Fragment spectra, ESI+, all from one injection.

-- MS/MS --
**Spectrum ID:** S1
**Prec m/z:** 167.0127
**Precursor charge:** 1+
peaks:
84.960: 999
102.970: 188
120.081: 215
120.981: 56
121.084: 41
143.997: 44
Reads as calcium adduct ion (CaC5H7N2O2+). (p = 0.86). Retention time: 37 s.

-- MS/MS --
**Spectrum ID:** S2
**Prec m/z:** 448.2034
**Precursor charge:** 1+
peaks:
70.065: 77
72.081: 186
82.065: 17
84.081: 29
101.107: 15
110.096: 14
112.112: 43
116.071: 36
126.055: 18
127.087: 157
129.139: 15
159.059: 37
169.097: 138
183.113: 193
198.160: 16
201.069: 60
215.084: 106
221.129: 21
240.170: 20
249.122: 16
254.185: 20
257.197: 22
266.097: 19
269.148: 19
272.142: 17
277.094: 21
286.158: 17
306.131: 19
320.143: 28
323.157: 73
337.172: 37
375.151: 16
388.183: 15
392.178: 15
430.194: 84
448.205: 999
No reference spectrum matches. Tentative formulas, best first: C17H30N5O9+ (score 0.48, explains 93%); C20H31N3NaO7+ (score 0.11, explains 93%). Neutral losses: H2O to 430.194. By mass alone: 129.139 C7H17N2+, 127.087 C6H11N2O+, 126.055 C6H8NO2+, 116.071 C5H10NO2+, 112.112 C7H14N+, 110.096 C7H12N+, 101.107 C5H13N2+, 84.081 C5H10N+, 82.065 C5H8N+, 72.081 C4H10N+, 70.065 C4H8N+. Often a marker: 84.081 (lysine or pipecolate immonium), 70.065 (proline immonium); isomers are possible. Retention time: 37 s.

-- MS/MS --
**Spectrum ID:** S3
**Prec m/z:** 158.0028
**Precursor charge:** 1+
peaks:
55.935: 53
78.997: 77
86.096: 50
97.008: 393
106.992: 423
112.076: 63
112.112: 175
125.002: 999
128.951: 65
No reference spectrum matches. No confident formula. Retention time: 37 s.

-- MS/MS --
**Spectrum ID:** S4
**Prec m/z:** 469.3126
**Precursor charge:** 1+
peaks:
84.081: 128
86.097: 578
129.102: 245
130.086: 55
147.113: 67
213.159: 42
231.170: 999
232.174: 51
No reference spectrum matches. Tentative formulas, best first: C21H45N2O9+ (score 0.10, explains 93%). By mass alone: 147.113 C6H15N2O2+, 130.086 C6H12NO2+, 129.102 C6H13N2O+, 86.097 C5H12N+, 84.081 C5H10N+. Often a marker: 86.097 (leucine or isoleucine immonium); isomers are possible. Retention time: 37 s.

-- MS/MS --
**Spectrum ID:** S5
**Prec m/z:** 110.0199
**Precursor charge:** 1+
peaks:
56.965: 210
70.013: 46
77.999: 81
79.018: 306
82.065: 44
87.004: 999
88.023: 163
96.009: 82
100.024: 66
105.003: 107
Reads as magnesium adduct ion (MgC2H4N3O+). A better scan would help confirm this. (p = 0.89). Retention time: 38 s.

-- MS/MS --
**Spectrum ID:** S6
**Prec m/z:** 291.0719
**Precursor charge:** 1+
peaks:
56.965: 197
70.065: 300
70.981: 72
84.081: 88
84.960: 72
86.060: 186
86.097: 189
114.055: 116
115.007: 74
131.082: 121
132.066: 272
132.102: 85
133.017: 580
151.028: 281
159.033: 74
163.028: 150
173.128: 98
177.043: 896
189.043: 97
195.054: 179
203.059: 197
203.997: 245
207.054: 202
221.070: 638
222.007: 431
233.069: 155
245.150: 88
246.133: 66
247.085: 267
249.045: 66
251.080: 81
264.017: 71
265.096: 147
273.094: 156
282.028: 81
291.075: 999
Reads as calcium adduct ion (CaC8H20O7Na+). (p = 0.58). Retention time: 38 s.

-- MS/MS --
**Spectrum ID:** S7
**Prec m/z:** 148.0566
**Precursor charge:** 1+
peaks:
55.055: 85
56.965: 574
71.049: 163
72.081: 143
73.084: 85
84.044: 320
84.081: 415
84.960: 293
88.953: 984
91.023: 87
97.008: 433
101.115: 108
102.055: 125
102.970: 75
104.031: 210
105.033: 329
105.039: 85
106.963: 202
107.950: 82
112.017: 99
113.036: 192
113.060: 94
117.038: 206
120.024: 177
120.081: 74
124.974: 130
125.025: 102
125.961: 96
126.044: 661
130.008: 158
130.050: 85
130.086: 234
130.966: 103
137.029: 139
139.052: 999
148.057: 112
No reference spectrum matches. No confident formula. By mass alone: 71.049 C4H7O+. Retention time: 39 s.

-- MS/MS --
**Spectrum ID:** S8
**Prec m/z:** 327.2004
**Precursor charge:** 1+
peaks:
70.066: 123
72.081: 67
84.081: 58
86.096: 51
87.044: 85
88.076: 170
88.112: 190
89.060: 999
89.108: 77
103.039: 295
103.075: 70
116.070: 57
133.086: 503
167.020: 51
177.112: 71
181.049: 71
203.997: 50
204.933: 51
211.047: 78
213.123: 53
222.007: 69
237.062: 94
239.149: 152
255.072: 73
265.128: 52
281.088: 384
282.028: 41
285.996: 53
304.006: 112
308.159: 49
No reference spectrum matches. No confident formula. By mass alone: 116.070 C5H10NO2+, 103.039 C4H7O3+, 89.108 C4H13N2+, 89.060 C4H9O2+, 88.112 C5H14N+, 88.076 C4H10NO+, 87.044 C4H7O2+, 86.096 C5H12N+, 84.081 C5H10N+, 72.081 C4H10N+, 70.066 C4H8N+. Often a marker: 89.060 (polyethylene glycol unit); isomers are possible. Retention time: 39 s.

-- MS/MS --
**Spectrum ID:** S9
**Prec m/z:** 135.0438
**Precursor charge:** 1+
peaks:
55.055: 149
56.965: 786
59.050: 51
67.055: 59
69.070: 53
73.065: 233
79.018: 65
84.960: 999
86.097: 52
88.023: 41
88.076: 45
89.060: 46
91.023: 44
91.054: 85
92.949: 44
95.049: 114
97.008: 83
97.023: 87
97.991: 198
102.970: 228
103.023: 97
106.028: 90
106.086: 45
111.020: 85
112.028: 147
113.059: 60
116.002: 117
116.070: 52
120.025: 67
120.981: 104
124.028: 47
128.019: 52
Tentative composition C8H7O2+. A better scan would help confirm this. Some main peaks are unassigned, so the spectrum may be mixed. Retention time: 40 s.

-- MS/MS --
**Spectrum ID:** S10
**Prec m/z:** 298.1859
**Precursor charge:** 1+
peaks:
56.965: 90
60.081: 185
69.070: 106 C5H9+
70.065: 159
81.070: 125 C6H9+
84.081: 236
84.960: 445
86.097: 168
87.044: 451 C4H7O2+
89.060: 660 C4H9O2+
95.085: 111 C7H11+
103.039: 999 C4H7O3+ (C8H21NO4 lost)
110.072: 145
112.087: 251
114.066: 96
120.081: 139
121.086: 311 C5H13O3+ (C7H15NO4 lost)
131.070: 273 C6H11O3+ (C6H17NO4 lost)
133.086: 639
134.097: 104
147.065: 146 C6H11O4+ (C6H17NO3 lost)
152.082: 124
187.028: 130
205.037: 160
207.124: 500
225.123: 138
234.113: 236
234.952: 101
235.118: 416 C10H19O6+ (C2H9NO lost)
253.128: 938 C10H21O7+ (C2H7N lost)
262.106: 146
271.034: 213
280.117: 334
280.165: 238
288.991: 91
289.043: 178
Tentative composition C12H28NO7+. (p = 0.81). Retention time: 40 s.

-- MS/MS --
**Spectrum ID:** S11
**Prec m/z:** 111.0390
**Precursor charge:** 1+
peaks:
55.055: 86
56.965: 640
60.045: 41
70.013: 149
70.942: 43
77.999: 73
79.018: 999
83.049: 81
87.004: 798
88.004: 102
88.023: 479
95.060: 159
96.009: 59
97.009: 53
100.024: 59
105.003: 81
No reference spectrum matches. No confident formula. Retention time: 41 s.

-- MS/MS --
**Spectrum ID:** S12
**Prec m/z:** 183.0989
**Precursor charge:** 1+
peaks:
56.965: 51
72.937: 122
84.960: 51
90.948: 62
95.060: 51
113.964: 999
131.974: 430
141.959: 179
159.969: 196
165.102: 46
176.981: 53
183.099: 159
Reads as inorganic or metal-containing ion. (p = 0.80). Retention time: 41 s.

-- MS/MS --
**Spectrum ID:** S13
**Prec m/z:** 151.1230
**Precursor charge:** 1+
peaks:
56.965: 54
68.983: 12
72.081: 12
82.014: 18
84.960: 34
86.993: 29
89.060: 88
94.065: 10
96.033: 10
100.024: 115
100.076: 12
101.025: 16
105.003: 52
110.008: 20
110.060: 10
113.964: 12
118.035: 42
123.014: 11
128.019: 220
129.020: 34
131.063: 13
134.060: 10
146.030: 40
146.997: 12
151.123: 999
Tentative composition C9H15N2+. A better scan would help confirm this. Retention time: 41 s.

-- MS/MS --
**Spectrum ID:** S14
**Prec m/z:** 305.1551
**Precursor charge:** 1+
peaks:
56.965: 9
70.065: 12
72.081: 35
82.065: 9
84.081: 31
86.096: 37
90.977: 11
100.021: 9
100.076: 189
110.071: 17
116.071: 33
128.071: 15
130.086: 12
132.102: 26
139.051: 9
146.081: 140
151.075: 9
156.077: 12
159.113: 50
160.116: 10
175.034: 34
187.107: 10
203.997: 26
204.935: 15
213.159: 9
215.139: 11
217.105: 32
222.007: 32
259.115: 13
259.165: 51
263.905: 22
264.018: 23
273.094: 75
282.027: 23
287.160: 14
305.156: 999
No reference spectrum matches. No confident formula. By mass alone: 159.113 C7H15N2O2+, 156.077 C6H10N3O2+, 128.071 C6H10NO2+, 110.071 C5H8N3+, 100.076 C5H10NO+, 86.096 C5H12N+, 84.081 C5H10N+, 82.065 C5H8N+, 72.081 C4H10N+, 70.065 C4H8N+. Often a marker: 86.096 (leucine or isoleucine immonium), 84.081 (lysine or pipecolate immonium); isomers are possible. Retention time: 42 s.

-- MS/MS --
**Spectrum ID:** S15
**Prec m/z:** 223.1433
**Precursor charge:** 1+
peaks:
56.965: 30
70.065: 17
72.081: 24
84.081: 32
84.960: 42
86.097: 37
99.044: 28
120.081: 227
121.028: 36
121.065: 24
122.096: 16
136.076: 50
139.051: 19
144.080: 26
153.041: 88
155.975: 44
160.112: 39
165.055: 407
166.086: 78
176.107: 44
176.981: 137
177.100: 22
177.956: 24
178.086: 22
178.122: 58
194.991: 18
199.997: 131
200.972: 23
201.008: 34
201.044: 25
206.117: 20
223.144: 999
The ion is C12H19N2O2+. A better scan would help confirm this. Retention time: 42 s.

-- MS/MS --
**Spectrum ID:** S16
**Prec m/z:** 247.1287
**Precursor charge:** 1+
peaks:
56.050: 171 C3H6N+ (C7H13NO5 lost)
56.965: 214
60.045: 154 C2H6NO+ (C8H13NO4 lost)
69.070: 89 C5H9+ (C5H10N2O5 lost)
70.029: 143 C3H4NO+ (C7H15NO4 lost)
70.066: 209 C4H8N+ (C6H11NO5 lost)
72.081: 481 C4H10N+ (C6H9NO5 lost)
74.024: 99 C2H4NO2+ (C8H15NO3 lost)
84.081: 223 C5H10N+ (C5H9NO5 lost)
84.960: 271
86.097: 999 C5H12N+ (C5H7NO5 lost)
88.039: 187 C3H6NO2+ (C7H13NO3 lost)
102.055: 176 C4H8NO2+ (C6H11NO3 lost)
104.053: 410
116.071: 601 C5H10NO2+ (C5H9NO3 lost)
118.086: 348 C5H12NO2+ (C5H7NO3 lost)
120.080: 75 C8H10N+ (C2H9NO5 lost)
128.071: 105 C6H10NO2+ (C4H9NO3 lost)
132.102: 568 C6H14NO2+ (C4H5NO3 lost)
139.051: 197
141.102: 138 C7H13N2O+ (C3H6O4 lost)
142.123: 87 C8H16NO+ (C2H3NO4 lost)
144.081: 138
155.117: 77 C8H15N2O+ (C2H4O4 lost)
158.060: 125 C10H8NO+ (H11NO4 lost)
166.086: 162 C9H12NO2+ (CH7NO3 lost)
177.043: 77
201.007: 103
201.044: 282
201.102: 327
201.123: 587 C9H17N2O3+ (CH2O2 lost)
212.091: 117 C10H14NO4+ (H2O + NH3 lost)
215.089: 124
219.019: 157
219.054: 212
230.929: 73
C10H19N2O5+; most likely C10H18N2O5 as [M+H]+. No structure assigned. Likely class: Carboxylic acids and derivatives. (p = 0.71). Retention time: 42 s.
Ranked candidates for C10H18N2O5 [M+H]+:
Asp-Ile, CCC(C)C(NC(=O)C(N)CC(=O)O)C(=O)O, p=0.06
beta-Aspartylleucine, CC(C)CC(NC(=O)CC(N)C(=O)O)C(=O)O, p=0.05
beta-Asp-Ile, CCC(C)C(NC(=O)CC(N)C(=O)O)C(=O)O, p=0.04
aspartylleucine, CC(C)CC(NC(=O)C(N)CC(=O)O)C(=O)O, p=0.03
other, p=0.82

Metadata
Sample origin: Homo sapiens
Mass spectrometer: Q Exactive
Study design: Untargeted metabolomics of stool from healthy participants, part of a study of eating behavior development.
Method: C18 RP-UHPLC, Q Exactive, positive mode
Material: stool
Extract: ethanol-water (9:1)
Clinical group: healthy
Dataset: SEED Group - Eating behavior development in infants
Tags: Metabolomics
